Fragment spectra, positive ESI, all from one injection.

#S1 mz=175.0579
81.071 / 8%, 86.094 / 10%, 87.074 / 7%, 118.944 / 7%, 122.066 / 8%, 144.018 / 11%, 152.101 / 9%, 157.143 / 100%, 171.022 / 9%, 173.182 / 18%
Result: Unknown. tR 46 s.

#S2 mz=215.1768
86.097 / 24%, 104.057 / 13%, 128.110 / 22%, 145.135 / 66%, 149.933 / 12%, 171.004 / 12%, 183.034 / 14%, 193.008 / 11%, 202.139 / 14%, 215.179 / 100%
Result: Best ion formula, uncertain: C11H23N2O2+. tR 127 s.

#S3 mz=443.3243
86.098 / 24% <C5H12N+>, 157.173 / 13% <C9H21N2+>, 185.165 / 44% <C10H21N2O+>, 213.160 / 74% <C11H21N2O2+>, 214.163 / 16%, 231.172 / 100% <C11H23N2O3+>, 232.176 / 27%, 267.204 / 13% <C10H27N4O4+>, 312.229 / 56% <C16H30N3O3+>, 443.326 / 57% <C22H43N4O5+ (precursor)>
Result: Best ion formula, uncertain: C22H43N4O5+. (p = 0.51). tR 184 s.
Ranked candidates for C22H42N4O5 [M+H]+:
- 0.15 CC(C)CC(NC(=O)C(NC(=O)C(CC(C)C)NC(=O)C(N)C(C)C)C(C)C)C(=O)O
- 0.03 CCC(C)C(N)C(=O)NC(C(=O)OC(=O)C(NC(=O)C(N)C(C)CC)C(C)C)C(C)C
- 0.82 not listed

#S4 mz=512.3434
86.096 / 12% <C5H12N+>, 160.131 / 4%, 201.121 / 4%, 215.141 / 100% <C10H19N2O3+>, 216.145 / 20%, 223.160 / 4%, 298.211 / 4%, 328.222 / 5%, 359.402 / 4%, 510.245 / 5%
Result: Ion C25H46N5O6+, likely [M+H]+ of C25H45N5O6; structure open. A better scan would help confirm this. (p = 0.70). tR 184 s.

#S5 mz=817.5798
161.133 / 6% <C12H17+>, 319.241 / 6% <C24H31+>, 337.255 / 17% <C24H33O+>, 355.264 / 63% <C24H35O2+>, 356.264 / 17%, 373.212 / 4% <C15H33O10+>, 373.275 / 100% <C24H37O3+>, 374.275 / 31%, 375.288 / 5% <C24H39O3+>, 391.282 / 17% <C24H39O4+>
Result: Best ion formula, uncertain: C48H81O10+. (p = 0.72). tR 220 s.
Ranked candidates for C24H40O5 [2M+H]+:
- 0.30 cholic acid, CC(CCC(=O)O)C1CCC2C3C(O)CC4CC(O)CCC4(C)C3CC(O)C12C
- 0.70 not listed

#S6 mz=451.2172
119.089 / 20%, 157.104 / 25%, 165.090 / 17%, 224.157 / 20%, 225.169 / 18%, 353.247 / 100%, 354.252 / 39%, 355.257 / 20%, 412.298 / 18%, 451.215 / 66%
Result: Unassigned. tR 226 s.

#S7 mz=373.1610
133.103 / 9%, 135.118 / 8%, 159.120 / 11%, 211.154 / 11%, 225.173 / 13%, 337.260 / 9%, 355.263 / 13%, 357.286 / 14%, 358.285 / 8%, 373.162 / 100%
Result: Best ion formula, uncertain: C16H25N2O8+. This spectrum alone may not be enough to confirm it. tR 297 s.

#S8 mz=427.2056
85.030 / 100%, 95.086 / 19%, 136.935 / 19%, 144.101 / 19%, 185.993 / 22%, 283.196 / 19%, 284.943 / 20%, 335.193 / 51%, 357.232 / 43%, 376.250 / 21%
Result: Small ions: 85.030 C4H5O2+. tR 385 s.

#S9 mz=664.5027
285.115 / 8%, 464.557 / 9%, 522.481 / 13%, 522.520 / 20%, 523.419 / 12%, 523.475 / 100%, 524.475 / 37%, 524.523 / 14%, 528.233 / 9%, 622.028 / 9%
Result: No confident match or formula. tR 415 s.

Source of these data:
Organism or sample type: Homo sapiens
Mass spectrometer: impact
Extract: ethanol-water (9:1)
Material: feces
Clinical group: healthy
Method: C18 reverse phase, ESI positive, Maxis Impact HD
Time: day 18
Dataset: Malawi Legume Study
